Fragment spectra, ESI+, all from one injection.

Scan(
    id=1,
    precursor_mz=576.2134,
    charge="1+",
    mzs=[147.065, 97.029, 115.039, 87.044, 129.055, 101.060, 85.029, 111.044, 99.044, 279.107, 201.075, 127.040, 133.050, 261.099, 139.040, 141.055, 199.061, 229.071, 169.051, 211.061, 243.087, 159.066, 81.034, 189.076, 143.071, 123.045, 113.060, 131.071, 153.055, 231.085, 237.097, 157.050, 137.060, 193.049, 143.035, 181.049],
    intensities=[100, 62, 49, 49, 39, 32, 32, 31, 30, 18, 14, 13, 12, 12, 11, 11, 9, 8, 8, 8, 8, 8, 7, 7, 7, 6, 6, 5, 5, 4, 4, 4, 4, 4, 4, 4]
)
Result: Tentative composition C21H38NO17+. Elutes at 1.7 min.
Fragment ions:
  81.034 C5H5O+
  85.029 C4H5O2+
  87.044 C4H7O2+
  97.029 C5H5O2+
  99.044 C5H7O2+
  101.060 C5H9O2+
  111.044 C6H7O2+
  113.060 C6H9O2+
  115.039 C5H7O3+
  123.045 C7H7O2+
  127.040 C6H7O3+
  129.055 C6H9O3+
  131.071 C6H11O3+
  133.050 C5H9O4+
  137.060 C8H9O2+
  139.040 C7H7O3+
  141.055 C7H9O3+
  143.071 C7H11O3+
  147.065 C6H11O4+
  153.055 C8H9O3+
  157.050 C7H9O4+
  159.066 C7H11O4+
  169.051 C8H9O4+
  189.076 C8H13O5+
  193.049 C10H9O4+
  199.061 C9H11O5+
  201.075 C9H13O5+
  211.061 C10H11O5+
  229.071 C10H13O6+
  237.097 C9H17O7+
  243.087 C11H15O6+
  279.107 C11H19O8+

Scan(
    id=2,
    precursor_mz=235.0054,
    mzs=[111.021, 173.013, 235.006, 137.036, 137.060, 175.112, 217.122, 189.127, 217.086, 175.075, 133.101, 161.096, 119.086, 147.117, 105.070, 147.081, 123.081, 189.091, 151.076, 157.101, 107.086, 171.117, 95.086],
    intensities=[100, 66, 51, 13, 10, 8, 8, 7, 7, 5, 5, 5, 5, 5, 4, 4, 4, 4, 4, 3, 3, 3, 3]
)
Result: C6H14Cl2O3P+; most likely C6H13Cl2O3P as [M+H]+. No structure assigned. Elutes at 6.3 min.
Ranked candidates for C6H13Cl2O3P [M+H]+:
  1-chloro-2-[2-chloroethoxy(ethyl)phosphoryl]oxyethane, CCP(=O)(OCCCl)OCCCl (in silico), p=0.10
  none of these, p=0.90

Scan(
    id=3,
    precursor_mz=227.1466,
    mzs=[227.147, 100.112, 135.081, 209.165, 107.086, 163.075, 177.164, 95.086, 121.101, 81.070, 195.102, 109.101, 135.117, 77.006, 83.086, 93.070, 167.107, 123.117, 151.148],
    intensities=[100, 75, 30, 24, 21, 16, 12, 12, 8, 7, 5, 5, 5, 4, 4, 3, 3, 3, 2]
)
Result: Ion formula C13H23OS+; adduct and structure open. This scan alone may not settle the call. Elutes at 9.0 min.

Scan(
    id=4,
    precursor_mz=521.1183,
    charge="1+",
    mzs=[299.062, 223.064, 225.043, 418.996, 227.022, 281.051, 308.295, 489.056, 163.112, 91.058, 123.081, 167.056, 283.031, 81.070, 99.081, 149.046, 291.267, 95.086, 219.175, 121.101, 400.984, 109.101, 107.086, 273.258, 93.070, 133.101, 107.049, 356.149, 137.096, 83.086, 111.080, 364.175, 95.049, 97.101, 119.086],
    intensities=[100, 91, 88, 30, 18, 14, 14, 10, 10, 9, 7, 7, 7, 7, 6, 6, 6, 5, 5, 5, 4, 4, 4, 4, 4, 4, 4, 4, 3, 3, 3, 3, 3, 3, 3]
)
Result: Low-mass fragments fit 167.056 C6H7N4O2+, 163.112 C11H15O+, 149.046 C6H5N4O+, 123.081 C8H11O+, 99.081 C6H11O+, 95.086 C7H11+, 81.070 C6H9+. Elutes at 10.8 min.

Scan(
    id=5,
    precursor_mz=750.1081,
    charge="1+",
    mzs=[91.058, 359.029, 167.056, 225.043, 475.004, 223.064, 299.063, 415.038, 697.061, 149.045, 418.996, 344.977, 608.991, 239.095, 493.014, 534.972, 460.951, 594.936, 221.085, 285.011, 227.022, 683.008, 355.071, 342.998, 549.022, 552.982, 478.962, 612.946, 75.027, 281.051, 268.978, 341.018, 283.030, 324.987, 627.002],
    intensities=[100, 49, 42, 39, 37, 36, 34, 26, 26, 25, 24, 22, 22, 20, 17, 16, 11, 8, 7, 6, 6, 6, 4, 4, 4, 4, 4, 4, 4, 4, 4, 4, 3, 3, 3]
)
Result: Likely siloxane background ion. Elutes at 11.3 min.

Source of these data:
Source given for the study: environmental samples
Acquired on: Q Exactive
Study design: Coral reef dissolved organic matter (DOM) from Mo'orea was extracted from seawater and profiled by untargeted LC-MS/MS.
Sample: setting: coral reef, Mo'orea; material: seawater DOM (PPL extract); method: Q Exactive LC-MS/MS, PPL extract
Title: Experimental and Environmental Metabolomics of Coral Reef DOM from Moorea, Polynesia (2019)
